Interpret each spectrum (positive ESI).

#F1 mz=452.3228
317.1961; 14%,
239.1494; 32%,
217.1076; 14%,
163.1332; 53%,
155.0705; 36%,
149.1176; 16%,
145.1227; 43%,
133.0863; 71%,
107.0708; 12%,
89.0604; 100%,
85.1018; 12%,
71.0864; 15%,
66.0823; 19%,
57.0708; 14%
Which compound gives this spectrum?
Likely Bis[2-(2-butoxyethoxy)ethyl] hexandioate, CCCCOCCOCCOC(=O)CCCCC(=O)OCCOCCOCCCC (C22H42O8, [M+NH4]+). The spectrum may be mixed. RT = 4.3 min CE 27.5.
Candidates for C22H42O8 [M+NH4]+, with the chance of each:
- Bis[2-(2-butoxyethoxy)ethyl] hexandioate, CCCCOCCOCCOC(=O)CCCCC(=O)OCCOCCOCCCC, p=0.71
- something else, p=0.29
Annotated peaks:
- 239.1494: C10H23O6+
- 217.1076: C10H17O5+
- 163.1332: C8H19O3+
- 155.0705: C8H11O3+
- 149.1176: C7H17O3+
- 145.1227: C8H17O2+
- 133.0863: C6H13O3+
- 107.0708: C4H11O3+
- 89.0604: C4H9O2+
- 85.1018: C6H13+
- 71.0864: C5H11+
- 57.0708: C4H9+

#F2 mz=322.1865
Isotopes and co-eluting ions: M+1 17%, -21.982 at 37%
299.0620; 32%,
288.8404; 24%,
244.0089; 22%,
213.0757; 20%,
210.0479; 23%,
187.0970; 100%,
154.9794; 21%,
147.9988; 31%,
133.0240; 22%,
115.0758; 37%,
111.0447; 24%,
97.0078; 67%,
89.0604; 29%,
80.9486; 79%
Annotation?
By mass alone: 115.0758 C6H11O2+, 111.0447 C6H7O2+, 89.0604 C4H9O2+. Commonly read as 89.0604 (polyethylene glycol unit), though other structures fit. RT = 4.4 min CE 27.5.

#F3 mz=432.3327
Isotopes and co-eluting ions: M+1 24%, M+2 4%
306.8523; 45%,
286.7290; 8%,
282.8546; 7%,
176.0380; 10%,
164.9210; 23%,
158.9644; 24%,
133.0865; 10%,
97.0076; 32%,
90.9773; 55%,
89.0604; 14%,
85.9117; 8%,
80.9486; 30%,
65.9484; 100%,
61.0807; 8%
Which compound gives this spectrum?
By mass alone: 133.0865 C6H13O3+, 89.0604 C4H9O2+. RT = 4.4 min CE 27.5.

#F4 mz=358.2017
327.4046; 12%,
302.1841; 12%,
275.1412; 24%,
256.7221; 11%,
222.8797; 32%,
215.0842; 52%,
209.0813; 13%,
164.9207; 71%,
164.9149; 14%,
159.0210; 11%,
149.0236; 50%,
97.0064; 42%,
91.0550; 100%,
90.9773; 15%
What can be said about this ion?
Ion formula probably C21H28NO4+. This scan alone may not settle the call. Some main peaks are unassigned, so the spectrum may be mixed. The spectrum may be mixed. RT = 4.3 min CE 27.5.

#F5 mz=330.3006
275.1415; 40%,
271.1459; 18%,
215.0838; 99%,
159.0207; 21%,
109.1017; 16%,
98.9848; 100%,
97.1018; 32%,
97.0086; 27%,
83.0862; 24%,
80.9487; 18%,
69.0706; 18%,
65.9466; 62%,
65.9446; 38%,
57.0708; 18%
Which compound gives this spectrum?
C19H40NO3+; most likely C19H36O3 as [M+NH4]+. No structure assigned. Some main peaks are unassigned, so the spectrum may be mixed. The spectrum may be mixed. RT = 4.3 min CE 27.5.

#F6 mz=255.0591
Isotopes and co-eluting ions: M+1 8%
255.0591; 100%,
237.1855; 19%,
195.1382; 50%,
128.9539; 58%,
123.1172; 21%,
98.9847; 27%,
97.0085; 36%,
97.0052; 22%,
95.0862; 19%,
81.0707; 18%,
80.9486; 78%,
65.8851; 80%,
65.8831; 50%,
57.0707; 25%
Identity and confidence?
Unknown. RT = 4.3 min CE 27.5.

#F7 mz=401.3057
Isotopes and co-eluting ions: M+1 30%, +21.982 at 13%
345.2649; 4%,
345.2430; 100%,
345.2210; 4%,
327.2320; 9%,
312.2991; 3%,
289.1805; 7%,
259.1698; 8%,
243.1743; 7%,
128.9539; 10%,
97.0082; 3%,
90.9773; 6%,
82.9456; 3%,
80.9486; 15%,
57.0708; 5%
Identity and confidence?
Ion formula probably C26H41O3+. RT = 4.4 min CE 27.5.
Annotated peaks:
- 345.2430: C22H33O3+
- 289.1805: C18H25O3+
- 259.1698: C17H23O2+
- 57.0708: C4H9+

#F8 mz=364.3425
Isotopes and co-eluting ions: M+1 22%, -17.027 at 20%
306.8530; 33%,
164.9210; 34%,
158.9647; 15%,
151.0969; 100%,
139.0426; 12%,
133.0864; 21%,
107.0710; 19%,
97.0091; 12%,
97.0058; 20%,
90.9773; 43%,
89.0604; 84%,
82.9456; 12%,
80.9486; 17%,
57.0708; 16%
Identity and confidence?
[M+NH4]+ of C20H42O4; a weak lead is 2-[2-(2-tetradecoxyethoxy)ethoxy]ethanol, CCCCCCCCCCCCCCOCCOCCOCCO or something close to it. RT = 4.4 min CE 27.5.
Candidates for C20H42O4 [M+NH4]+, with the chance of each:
- 2-[2-(2-tetradecoxyethoxy)ethoxy]ethanol, CCCCCCCCCCCCCCOCCOCCOCCO, p=0.58
- something else, p=0.42
Annotated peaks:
- 151.0969: C6H15O4+
- 107.0710: C4H11O3+
- 57.0708: C4H9+

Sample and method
Source: Homo sapiens
Acquired on: Thermo Q Exactive Orbitrap
Preparation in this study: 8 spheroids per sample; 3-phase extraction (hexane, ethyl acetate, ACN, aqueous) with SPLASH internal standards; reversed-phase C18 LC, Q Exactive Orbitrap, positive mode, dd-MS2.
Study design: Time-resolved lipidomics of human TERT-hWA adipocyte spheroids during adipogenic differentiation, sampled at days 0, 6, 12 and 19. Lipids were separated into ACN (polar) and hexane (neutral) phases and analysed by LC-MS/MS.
Run details: strain: TERT-hWA; time: day 6; treatment: adipogenic differentiation cocktail; method: hexane phase; reversed phase C18; positive mode; extract: hexane phase; material: Adipocyte spheroids
Data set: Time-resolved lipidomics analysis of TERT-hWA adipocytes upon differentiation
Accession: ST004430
